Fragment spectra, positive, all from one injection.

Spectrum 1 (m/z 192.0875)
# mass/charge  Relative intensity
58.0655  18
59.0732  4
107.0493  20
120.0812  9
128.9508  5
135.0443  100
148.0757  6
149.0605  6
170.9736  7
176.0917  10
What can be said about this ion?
Low-mass fragments fit 58.0655 C3H8N+. RT 2.8 min.

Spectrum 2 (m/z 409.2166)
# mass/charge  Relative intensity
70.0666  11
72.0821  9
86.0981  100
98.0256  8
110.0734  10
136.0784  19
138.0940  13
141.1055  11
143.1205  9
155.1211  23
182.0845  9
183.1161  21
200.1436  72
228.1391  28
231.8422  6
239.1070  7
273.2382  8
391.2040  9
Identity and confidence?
Tentative composition C20H30N3O6+. The selected precursor is its M+1 isotope peak. RT 3.6 min.

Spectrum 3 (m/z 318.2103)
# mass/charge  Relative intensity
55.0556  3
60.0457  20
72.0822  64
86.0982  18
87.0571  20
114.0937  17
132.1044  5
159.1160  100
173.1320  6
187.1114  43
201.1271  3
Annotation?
Tentative composition C15H29N2O5+. The selected precursor is its M+1 isotope peak. RT 3.7 min.

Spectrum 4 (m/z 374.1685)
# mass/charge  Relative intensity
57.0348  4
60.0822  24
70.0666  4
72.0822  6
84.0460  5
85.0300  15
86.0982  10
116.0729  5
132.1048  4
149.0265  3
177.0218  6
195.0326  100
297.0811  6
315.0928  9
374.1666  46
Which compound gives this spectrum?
The ion is C17H25N3NaO5+. Another ion of the same compound would help confirm this. RT 3.9 min.

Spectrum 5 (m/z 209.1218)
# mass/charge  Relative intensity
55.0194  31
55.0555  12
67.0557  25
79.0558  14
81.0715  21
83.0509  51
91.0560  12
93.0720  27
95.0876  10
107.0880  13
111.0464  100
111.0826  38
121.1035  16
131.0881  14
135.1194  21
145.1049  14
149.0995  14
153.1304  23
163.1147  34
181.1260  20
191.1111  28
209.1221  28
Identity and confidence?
Mass differences fit H2O to 191.1111, CO to 181.1260, C2H4O2 to 149.0995, CH2O2 + H2O to 145.1049. RT 4.8 min.

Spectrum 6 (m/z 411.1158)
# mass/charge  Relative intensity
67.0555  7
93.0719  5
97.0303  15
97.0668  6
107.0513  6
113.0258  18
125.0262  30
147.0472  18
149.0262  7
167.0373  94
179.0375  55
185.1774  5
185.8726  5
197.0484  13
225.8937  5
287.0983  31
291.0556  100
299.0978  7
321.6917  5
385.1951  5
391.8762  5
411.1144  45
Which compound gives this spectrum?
Ranked ion formulas (unconfirmed): C19H18F3N2O5+ (64% of fragment height). RT 5.7 min.

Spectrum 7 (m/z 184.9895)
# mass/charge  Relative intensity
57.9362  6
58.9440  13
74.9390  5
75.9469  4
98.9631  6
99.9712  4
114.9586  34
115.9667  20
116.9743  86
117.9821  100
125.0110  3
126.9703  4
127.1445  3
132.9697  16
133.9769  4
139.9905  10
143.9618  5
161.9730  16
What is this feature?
Likely inorganic or metal-containing ion. RT 8.3 min.

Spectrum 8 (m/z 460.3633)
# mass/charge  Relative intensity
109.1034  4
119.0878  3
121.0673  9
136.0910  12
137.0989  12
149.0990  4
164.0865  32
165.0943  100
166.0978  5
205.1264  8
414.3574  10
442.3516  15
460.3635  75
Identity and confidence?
Mass differences fit H2O to 442.3516, CH2O2 to 414.3574. RT 9.1 min.

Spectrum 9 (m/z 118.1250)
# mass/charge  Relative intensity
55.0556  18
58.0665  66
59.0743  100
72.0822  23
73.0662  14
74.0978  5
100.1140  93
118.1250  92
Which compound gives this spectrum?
Mass differences fit H2O to 100.1140, C2H7N to 73.0662, C2H6O to 72.0822. RT 9.4 min.

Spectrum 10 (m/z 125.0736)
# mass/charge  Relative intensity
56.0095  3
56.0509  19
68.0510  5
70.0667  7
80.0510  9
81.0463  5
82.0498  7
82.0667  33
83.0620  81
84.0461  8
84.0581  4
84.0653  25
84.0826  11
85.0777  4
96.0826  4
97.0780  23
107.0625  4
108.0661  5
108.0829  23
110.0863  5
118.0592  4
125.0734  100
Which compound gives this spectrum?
Mass differences fit CO to 97.0780, C2H2O to 83.0620, HNCO to 82.0667, CH3NO to 80.0510. RT 9.8 min.

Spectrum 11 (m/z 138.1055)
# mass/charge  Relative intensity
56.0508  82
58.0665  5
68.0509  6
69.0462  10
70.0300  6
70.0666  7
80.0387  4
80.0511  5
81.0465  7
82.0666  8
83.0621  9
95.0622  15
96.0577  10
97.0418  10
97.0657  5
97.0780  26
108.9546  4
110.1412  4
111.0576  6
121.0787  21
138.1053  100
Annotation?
Mass differences fit NH3 to 121.0787, C3H6 to 96.0577. RT 9.9 min.

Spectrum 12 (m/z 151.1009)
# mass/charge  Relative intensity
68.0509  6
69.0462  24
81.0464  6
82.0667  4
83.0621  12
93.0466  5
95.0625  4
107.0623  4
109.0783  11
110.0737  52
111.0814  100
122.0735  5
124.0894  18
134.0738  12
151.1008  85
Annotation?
Mass differences fit NH3 to 134.0738, HCN to 124.0894. RT 10.0 min.

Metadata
Source: Mus musculus
MS platform: Q Exactive
Data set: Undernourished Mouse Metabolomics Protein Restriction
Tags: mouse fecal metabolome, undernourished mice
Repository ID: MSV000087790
